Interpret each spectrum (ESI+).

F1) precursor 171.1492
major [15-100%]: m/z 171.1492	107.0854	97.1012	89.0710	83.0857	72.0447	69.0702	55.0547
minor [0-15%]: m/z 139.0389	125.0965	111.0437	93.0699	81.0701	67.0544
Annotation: Likely 3-Cyclohexyl-1,1-dimethylurea, CN(C)C(=O)NC1CCCCC1 (C9H18N2O, [M+H]+). Estimated probability 0.76. Elutes at 4 s.
Structure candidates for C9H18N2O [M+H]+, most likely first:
- 0.76 3-Cyclohexyl-1,1-dimethylurea, CN(C)C(=O)NC1CCCCC1
- 0.05 N,N,4,4,6-pentamethyl-5,6-dihydro-1,3-oxazin-2-amine, CC1CC(C)(C)N=C(N(C)C)O1
- 0.19 none of these
Peak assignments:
- 55.0547 C4H7+
- 67.0544 C5H7+
- 69.0702 C5H9+
- 72.0447 C3H6NO+
- 81.0701 C6H9+
- 83.0857 C6H11+
- 89.0710 C3H9N2O+
- 93.0699 C7H9+
- 97.1012 C7H13+
- 107.0854 C8H11+
- 171.1492 precursor

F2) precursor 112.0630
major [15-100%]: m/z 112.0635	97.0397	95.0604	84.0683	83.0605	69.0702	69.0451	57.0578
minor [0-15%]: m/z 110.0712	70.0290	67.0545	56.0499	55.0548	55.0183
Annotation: Precursor loses CO to 84.0683. Fragments with one fitting formula: 97.0397 C4H5N2O+, 95.0604 C5H7N2+, 83.0605 C4H7N2+, 69.0451 C3H5N2+, 67.0545 C5H7+, 56.0499 C3H6N+, 55.0548 C4H7+. No formula scored well. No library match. Elutes at 5 s.

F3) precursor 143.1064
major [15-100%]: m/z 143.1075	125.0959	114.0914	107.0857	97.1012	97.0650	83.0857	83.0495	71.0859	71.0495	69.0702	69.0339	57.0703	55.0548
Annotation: Likely formula C8H14O2 ([M+H]+, ion C8H15O2+). Estimated probability 0.80. Elutes at 5 s.
Structure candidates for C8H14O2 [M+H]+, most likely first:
- 0.10 CCCC1CCCC(=O)O1
- 0.90 none of these
Peak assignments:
- 55.0548 C4H7+
- 57.0703 C4H9+
- 69.0339 C4H5O+
- 69.0702 C5H9+
- 71.0495 C4H7O+
- 71.0859 C5H11+
- 83.0495 C5H7O+
- 83.0857 C6H11+
- 97.0650 C6H9O+
- 97.1012 C7H13+
- 107.0857 C8H11+
- 143.1075 precursor

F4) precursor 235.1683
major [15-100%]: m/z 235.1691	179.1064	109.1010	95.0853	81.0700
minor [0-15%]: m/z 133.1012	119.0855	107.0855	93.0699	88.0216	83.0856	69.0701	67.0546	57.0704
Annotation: Likely formula C15H22O2 ([M+H]+, ion C15H23O2+). Estimated probability 0.85. Elutes at 7 s.
Peak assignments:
- 57.0704 C4H9+
- 67.0546 C5H7+
- 69.0701 C5H9+
- 81.0700 C6H9+
- 83.0856 C6H11+
- 93.0699 C7H9+
- 95.0853 C7H11+
- 107.0855 C8H11+
- 109.1010 C8H13+
- 119.0855 C9H11+
- 179.1064 C11H15O2+
- 235.1691 precursor

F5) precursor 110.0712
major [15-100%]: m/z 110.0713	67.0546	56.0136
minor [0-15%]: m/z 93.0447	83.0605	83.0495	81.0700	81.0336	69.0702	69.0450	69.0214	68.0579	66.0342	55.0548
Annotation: Likely formula C5H7N3 ([M+H]+, ion C5H8N3+). Elutes at 9 s.

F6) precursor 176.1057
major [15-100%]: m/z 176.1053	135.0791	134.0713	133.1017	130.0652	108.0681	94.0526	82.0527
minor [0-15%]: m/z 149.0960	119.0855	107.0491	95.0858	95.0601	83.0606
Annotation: Precursor loses C2H6O to 130.0652. Fragments with one fitting formula: 130.0652 C9H8N+, 119.0855 C9H11+, 95.0858 C7H11+. Commonly read as 130.0652 (indole methylene), though other structures fit. No formula scored well. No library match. Elutes at 9 s.

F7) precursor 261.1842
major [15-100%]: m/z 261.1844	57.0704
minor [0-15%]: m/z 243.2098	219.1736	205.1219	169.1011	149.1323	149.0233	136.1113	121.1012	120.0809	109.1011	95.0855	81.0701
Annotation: Precursor loses C2H2O to 219.1736, C4H8 to 205.1219. Fragments with one fitting formula: 149.1323 C11H17+, 109.1011 C8H13+, 95.0855 C7H11+, 81.0701 C6H9+, 57.0704 C4H9+. Candidate ion formulas, none certain: C17H25O2+ (score 0.47, explains 63%). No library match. Elutes at 10 s.

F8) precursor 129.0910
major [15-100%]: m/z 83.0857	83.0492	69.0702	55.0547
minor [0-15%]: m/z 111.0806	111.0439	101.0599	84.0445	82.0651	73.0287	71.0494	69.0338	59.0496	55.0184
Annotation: Likely formula C7H12O2 ([M+H]+, ion C7H13O2+). Estimated probability 0.89. Elutes at 10 s.
Peak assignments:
- 55.0184 C3H3O+
- 55.0547 C4H7+
- 69.0338 C4H5O+
- 69.0702 C5H9+
- 71.0494 C4H7O+
- 83.0492 C5H7O+
- 83.0857 C6H11+
- 111.0806 C7H11O+

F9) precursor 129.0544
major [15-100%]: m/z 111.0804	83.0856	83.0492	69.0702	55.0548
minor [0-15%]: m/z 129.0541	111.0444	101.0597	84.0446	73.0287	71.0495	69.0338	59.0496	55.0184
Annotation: Likely formula C6H8O3 ([M+H]+, ion C6H9O3+). Estimated probability 0.81. Elutes at 11 s.
Peak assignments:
- 55.0184 C3H3O+
- 55.0548 C4H7+
- 59.0496 C3H7O+
- 69.0338 C4H5O+
- 71.0495 C4H7O+
- 73.0287 C3H5O2+
- 83.0492 C5H7O+
- 101.0597 C5H9O2+
- 111.0444 C6H7O2+
- 129.0541 precursor

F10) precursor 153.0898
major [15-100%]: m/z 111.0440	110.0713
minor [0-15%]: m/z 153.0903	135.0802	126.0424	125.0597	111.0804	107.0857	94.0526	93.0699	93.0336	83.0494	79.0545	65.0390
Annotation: Likely formula C9H12O2 ([M+H]+, ion C9H13O2+). Elutes at 16 s.

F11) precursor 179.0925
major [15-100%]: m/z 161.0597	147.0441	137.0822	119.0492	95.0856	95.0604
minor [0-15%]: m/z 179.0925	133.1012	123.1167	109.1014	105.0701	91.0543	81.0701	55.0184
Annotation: Likely formula C8H10N4O ([M+H]+, ion C8H11N4O+). A better scan would help confirm this. Estimated probability 0.77. Elutes at 19 s.
Peak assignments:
- 55.0184 C3H3O+
- 81.0701 C6H9+
- 95.0604 C5H7N2+
- 137.0822 C6H9N4+
- 179.0925 precursor

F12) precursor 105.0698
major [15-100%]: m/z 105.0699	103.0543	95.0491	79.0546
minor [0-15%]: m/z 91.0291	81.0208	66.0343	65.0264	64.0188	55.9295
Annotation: Ion formula probably C8H9+. Another ion of the same compound would help confirm this. Elutes at 19 s.

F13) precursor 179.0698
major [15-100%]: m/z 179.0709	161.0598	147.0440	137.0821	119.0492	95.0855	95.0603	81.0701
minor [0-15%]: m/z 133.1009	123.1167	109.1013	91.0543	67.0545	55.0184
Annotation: Composition C10H11O3+; not identified further. Estimated probability 1.00. Elutes at 23 s.
Peak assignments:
- 55.0184 C3H3O+
- 67.0545 C5H7+
- 81.0701 C6H9+
- 91.0543 C7H7+
- 95.0855 C7H11+
- 119.0492 C8H7O+
- 147.0440 C9H7O2+
- 161.0598 C10H9O2+
- 179.0709 precursor

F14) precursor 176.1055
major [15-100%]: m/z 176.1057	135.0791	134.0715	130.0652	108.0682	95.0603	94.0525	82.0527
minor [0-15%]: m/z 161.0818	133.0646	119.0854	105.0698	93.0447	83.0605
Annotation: Ion formula probably C11H14NO+. The call may need more than this one scan. Elutes at 30 s.

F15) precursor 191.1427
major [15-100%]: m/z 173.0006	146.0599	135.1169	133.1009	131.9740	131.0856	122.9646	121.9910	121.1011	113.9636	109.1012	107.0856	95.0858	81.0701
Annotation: Composition C13H19O+; not identified further. Elutes at 32 s.

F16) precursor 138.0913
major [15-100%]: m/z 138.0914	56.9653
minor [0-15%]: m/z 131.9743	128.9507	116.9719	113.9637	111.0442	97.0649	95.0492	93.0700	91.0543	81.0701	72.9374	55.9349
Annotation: Likely formula C8H11NO ([M+H]+, ion C8H12NO+). Elutes at 33 s.

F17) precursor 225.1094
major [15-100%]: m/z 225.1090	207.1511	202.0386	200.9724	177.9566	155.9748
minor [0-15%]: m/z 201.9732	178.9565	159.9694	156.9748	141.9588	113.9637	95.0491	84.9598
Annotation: Ion formula probably C10H18NaO4+. A better scan would help confirm this. Much of the strong signal is not assigned to this ion. Elutes at 34 s.

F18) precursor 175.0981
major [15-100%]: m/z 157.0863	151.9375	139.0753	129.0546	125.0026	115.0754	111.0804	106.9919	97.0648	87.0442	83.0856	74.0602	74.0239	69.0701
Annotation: Ion formula probably C9H11N4+. A better scan would help confirm this. Elutes at 34 s.

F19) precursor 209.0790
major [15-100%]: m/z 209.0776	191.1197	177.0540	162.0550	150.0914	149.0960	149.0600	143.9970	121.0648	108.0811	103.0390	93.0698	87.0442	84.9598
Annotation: Precursor loses CH4O to 177.0540. Fragments with one fitting formula: 103.0390 C4H7O3+, 93.0698 C7H9+, 87.0442 C4H7O2+. No formula scored well. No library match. Elutes at 34 s.

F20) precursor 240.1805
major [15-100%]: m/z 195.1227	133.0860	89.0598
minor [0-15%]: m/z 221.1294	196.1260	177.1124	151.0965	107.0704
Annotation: Likely 3,6,9,12-Tetraoxatetradecan-1-ol, CCOCCOCCOCCOCCO (C10H22O5, [M+NH4]+). Class: Organooxygen compounds. Estimated probability 0.73. Elutes at 34 s.
Structure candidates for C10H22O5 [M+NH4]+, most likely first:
- 0.73 3,6,9,12-Tetraoxatetradecan-1-ol, CCOCCOCCOCCOCCO
- 0.27 none of these
Peak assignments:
- 89.0598 C4H9O2+
- 107.0704 C4H11O3+
- 151.0965 C6H15O4+
- 177.1124 C8H17O4+
- 195.1227 C8H19O5+

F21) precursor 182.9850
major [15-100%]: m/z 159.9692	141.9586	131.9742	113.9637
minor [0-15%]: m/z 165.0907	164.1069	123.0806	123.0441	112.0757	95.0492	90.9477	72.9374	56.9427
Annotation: Reads as inorganic or metal-containing ion. Estimated probability 0.80. Elutes at 35 s.

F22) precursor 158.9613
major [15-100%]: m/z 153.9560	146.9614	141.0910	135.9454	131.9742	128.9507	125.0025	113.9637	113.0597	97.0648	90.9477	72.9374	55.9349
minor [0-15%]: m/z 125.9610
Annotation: Reads as inorganic or metal-containing ion. Estimated probability 0.80. Elutes at 35 s.

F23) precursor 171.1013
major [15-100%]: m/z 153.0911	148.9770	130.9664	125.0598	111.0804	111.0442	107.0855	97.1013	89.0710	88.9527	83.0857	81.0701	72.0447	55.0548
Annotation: Composition C9H15O3+; not identified further. Estimated probability 0.99. Elutes at 37 s.
Peak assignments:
- 55.0548 C4H7+
- 81.0701 C6H9+
- 83.0857 C6H11+
- 97.1013 C7H13+
- 107.0855 C8H11+
- 111.0442 C6H7O2+
- 111.0804 C7H11O+
- 125.0598 C7H9O2+
- 153.0911 C9H13O2+

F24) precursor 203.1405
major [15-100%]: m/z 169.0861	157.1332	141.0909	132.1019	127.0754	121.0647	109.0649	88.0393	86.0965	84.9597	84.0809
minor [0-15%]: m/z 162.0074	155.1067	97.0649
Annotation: Fragments with one fitting formula: 88.0393 C3H6NO2+, 86.0965 C5H12N+, 84.0809 C5H10N+. Commonly read as 86.0965 (leucine or isoleucine immonium), 84.0809 (lysine or pipecolate immonium), though other structures fit. No formula scored well. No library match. Elutes at 37 s.

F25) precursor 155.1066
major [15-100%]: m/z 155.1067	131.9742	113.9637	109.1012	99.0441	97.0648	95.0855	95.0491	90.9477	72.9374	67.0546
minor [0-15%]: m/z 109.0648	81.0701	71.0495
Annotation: Likely formula C9H14O2 ([M+H]+, ion C9H15O2+). Much of the strong signal is not assigned to this ion. Elutes at 37 s.

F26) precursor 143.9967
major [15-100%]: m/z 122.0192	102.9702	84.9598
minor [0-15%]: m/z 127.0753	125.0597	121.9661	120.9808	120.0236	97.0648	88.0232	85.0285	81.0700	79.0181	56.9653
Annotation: Reads as inorganic or metal-containing ion. Estimated probability 0.80. Elutes at 37 s.

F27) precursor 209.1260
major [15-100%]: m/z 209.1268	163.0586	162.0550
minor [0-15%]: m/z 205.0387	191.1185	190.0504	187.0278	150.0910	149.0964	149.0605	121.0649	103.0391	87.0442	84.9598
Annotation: Ion formula probably C9H18N2NaO2+. Another ion of the same compound would help confirm this. Elutes at 38 s.

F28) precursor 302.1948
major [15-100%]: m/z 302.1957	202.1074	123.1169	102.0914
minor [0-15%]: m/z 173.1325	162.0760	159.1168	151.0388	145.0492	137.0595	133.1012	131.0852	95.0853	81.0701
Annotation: Likely formula C15H27NO5 ([M+H]+, ion C15H28NO5+). Estimated probability 0.72. Elutes at 40 s.
Structure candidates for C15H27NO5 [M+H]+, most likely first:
- 0.23 CC1(C)CC(OC(=O)CCC(=O)O)CC(C)(C)N1CCO
- 0.03 CC1(C)CC(O)CC(C)(C)N1C(CCCC(=O)O)C(=O)O (in silico)
- 0.74 none of these
Peak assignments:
- 81.0701 C6H9+
- 95.0853 C7H11+
- 102.0914 C5H12NO+
- 123.1169 C9H15+
- 131.0852 C10H11+
- 137.0595 C8H9O2+
- 145.0492 C6H9O4+
- 151.0388 C8H7O3+
- 159.1168 C12H15+
- 162.0760 C6H12NO4+
- 173.1325 C13H17+
- 202.1074 C9H16NO4+
- 302.1957 precursor

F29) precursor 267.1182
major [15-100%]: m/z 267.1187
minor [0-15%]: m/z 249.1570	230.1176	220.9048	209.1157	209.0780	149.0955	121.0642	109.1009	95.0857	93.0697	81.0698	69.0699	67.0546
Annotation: Ion formula probably C12H20NaO5+. A better scan would help confirm this. Estimated probability 0.68. Elutes at 40 s.
Peak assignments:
- 67.0546 C5H7+
- 69.0699 C5H9+
- 81.0698 C6H9+
- 93.0697 C7H9+
- 95.0857 C7H11+
- 109.1009 C8H13+
- 121.0642 C8H9O+
- 149.0955 C10H13O+
- 209.0780 C9H14NaO4+
- 209.1157 C10H18NaO3+
- 267.1187 precursor

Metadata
Species: Homo sapiens
Mass spectrometer: Q Exactive
Preparation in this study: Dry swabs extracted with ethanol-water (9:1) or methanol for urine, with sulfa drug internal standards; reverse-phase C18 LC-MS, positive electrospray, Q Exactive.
Sample: extract: ethanol-water (9:1); clinical group: healthy; material: anal region; method: C18 positive ESI, Q Exactive
Dataset: Amerindians UrbanizationGradient
